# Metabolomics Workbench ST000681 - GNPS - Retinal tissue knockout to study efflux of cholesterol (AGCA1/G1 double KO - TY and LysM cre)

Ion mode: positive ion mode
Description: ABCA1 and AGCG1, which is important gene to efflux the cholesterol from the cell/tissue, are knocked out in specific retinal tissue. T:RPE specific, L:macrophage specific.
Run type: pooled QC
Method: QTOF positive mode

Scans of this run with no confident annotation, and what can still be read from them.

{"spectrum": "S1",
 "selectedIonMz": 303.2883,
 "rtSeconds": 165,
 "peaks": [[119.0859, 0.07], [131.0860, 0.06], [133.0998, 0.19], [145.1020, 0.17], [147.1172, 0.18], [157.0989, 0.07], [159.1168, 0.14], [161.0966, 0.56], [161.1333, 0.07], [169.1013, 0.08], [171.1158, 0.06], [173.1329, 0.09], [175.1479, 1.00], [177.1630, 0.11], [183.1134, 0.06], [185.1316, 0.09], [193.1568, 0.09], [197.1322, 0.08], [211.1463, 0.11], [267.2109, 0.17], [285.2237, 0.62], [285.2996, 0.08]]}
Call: No annotation.

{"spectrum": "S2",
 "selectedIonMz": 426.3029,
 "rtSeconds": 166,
 "peaks": [[101.0607, 0.04], [149.0235, 1.00, "C8H5O3+"], [167.0350, 0.14], [250.0836, 0.02], [279.1617, 0.07], [325.2669, 0.03], [327.2197, 0.05], [335.1323, 0.02], [345.2314, 0.03], [347.3195, 0.08], [353.2728, 0.03], [364.3390, 0.02], [364.3574, 0.04], [369.2967, 0.20], [379.2836, 0.25], [391.2815, 0.12], [391.3025, 0.05], [391.3315, 0.02], [409.2794, 0.07, "C24H41O3S+ loss of NH3"]]}
Call: Ion formula probably C24H44NO3S+.

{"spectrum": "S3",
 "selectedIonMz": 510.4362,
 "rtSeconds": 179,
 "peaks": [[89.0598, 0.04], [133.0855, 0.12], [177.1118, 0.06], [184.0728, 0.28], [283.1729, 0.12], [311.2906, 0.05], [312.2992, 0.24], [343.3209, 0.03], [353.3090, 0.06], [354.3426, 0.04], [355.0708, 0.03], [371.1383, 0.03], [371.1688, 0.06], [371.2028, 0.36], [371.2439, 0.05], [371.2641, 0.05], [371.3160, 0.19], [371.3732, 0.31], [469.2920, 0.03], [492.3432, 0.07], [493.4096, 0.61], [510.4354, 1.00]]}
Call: Losses from the precursor: NH3 to 493.4096. By mass alone: 89.0598 C4H9O2+.

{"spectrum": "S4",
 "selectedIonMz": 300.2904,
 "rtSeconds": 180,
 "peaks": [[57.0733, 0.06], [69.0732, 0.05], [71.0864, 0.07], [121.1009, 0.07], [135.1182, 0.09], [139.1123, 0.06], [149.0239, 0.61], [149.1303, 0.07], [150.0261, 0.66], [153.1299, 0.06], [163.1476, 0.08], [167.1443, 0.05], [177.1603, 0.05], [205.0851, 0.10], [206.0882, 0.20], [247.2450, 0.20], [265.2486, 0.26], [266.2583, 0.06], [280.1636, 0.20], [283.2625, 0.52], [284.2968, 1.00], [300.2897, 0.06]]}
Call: Ion formula probably C18H38NO2+. Much of the strong signal is not assigned to this ion.

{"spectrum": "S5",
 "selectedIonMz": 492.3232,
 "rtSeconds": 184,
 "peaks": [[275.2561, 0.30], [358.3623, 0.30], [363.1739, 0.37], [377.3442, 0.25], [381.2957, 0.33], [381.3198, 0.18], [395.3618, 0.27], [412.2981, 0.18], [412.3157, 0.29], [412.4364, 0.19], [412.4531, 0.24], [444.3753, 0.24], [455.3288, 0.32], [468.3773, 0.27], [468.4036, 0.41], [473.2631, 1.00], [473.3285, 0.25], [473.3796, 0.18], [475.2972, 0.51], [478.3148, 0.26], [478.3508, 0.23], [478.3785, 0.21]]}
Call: Losses from the precursor: NH3 to 475.2972.

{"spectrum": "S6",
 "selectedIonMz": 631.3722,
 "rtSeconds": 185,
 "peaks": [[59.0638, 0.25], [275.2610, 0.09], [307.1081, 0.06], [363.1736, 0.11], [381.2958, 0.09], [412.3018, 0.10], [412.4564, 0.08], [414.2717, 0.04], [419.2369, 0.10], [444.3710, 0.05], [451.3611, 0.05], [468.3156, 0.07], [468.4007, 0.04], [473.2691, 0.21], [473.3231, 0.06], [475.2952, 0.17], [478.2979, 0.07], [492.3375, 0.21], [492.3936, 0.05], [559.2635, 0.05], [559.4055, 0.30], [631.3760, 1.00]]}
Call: Unknown.

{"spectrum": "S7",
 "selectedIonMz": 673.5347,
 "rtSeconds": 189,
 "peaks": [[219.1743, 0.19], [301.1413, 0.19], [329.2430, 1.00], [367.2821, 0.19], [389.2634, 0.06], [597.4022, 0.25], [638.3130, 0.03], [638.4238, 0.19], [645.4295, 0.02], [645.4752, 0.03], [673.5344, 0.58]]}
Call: Formula candidates: C37H73N2O8+ (55% of fragment height).

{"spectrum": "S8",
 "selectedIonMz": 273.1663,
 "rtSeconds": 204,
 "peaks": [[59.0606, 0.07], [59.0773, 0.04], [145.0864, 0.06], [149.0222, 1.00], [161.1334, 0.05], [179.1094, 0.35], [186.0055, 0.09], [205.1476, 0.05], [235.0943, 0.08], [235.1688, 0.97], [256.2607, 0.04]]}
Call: By mass alone: 59.0606 C2H7N2+.

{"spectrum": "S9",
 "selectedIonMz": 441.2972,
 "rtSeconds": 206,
 "peaks": [[284.2967, 0.18], [371.3178, 0.04, "C22H43O4+ loss of CH3KO"], [385.3321, 1.00, "C23H45O4+ loss of HKO"], [403.3416, 0.46], [420.3695, 0.03], [441.3027, 0.08, "C23H46KO5+ (precursor)"]]}
Call: Likely formula C23H46O5 ([M+K]+, ion C23H46KO5+). This ion alone may not settle the call.

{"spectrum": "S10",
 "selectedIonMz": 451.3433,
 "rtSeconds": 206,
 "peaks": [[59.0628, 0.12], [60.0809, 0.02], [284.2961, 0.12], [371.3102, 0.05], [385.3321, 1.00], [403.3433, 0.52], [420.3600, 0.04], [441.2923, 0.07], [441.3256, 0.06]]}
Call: Losses from the precursor: CH4S to 403.3433. Formula candidates: C27H47O5+ (44% of fragment height).

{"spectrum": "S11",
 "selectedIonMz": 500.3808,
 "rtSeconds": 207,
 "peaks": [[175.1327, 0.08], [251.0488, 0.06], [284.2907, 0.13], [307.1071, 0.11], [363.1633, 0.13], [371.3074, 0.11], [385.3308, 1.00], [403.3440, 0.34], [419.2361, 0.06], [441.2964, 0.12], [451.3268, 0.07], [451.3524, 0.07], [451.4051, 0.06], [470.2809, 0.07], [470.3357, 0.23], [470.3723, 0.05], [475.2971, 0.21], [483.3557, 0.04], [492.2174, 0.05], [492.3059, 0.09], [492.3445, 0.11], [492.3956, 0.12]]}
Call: Unknown.

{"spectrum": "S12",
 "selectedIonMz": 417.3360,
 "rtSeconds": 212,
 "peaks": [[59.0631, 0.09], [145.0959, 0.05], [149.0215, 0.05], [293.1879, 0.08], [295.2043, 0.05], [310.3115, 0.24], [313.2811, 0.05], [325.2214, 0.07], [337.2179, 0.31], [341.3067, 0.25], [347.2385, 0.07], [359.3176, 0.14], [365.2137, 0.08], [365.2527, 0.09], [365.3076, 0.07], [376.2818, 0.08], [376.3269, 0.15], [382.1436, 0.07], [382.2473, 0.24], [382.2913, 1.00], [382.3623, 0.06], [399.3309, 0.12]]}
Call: Ion formula probably C27H45O3+. Much of the strong signal is not assigned to this ion.

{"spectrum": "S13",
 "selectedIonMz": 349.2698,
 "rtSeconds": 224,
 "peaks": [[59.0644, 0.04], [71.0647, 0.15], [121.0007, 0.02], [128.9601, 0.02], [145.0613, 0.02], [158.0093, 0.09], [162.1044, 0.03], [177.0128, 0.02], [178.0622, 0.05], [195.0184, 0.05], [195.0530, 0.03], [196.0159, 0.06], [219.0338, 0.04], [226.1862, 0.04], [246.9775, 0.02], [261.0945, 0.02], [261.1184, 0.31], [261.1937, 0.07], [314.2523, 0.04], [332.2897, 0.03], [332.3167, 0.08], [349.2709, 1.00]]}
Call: Ion formula probably C20H38NaO3+. This ion alone may not settle the call.

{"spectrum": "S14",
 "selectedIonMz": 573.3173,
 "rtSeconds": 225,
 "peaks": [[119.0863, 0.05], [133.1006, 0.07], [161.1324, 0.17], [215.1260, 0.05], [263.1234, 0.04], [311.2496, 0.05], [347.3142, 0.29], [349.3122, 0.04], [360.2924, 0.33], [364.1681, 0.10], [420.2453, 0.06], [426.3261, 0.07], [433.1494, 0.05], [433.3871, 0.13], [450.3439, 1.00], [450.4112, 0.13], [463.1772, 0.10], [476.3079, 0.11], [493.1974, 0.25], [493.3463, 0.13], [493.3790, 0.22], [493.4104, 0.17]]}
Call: By mass alone: 161.1324 C12H17+, 133.1006 C10H13+, 119.0863 C9H11+.

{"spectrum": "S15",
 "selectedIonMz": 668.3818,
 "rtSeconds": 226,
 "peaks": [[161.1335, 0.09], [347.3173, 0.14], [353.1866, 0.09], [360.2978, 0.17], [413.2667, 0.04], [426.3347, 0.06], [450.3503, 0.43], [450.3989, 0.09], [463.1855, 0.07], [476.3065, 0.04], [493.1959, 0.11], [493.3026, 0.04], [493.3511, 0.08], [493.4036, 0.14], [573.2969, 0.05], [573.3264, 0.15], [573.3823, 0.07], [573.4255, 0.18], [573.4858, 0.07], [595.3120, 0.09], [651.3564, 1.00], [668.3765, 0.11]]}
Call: Losses from the precursor: NH3 to 651.3564. By mass alone: 161.1335 C12H17+.
